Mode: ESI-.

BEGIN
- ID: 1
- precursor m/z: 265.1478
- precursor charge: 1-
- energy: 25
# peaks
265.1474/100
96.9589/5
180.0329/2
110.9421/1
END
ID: Ion formula probably C12H25O4S-. Elutes at 1122 s.

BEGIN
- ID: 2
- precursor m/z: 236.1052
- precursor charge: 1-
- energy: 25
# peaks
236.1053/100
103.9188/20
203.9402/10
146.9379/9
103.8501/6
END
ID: Reads as inorganic or metal-containing ion. A better scan would help confirm this. (p = 0.78) The spectrum may be mixed. Elutes at 1122 s.

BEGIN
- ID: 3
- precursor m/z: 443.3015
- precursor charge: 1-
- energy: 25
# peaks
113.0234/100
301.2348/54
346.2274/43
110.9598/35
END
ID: Ion formula probably C24H43O7-. A better scan would help confirm this. Some main peaks are unassigned, so the spectrum may be mixed. Elutes at 1123 s.

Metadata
Acquired on: Thermo Q Exactive Plus Orbitrap
Preparation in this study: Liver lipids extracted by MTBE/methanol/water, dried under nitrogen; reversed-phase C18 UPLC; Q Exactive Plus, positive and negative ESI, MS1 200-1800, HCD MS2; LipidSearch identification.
Run type: pooled QC
Method: negative mode, reversed phase C18
Run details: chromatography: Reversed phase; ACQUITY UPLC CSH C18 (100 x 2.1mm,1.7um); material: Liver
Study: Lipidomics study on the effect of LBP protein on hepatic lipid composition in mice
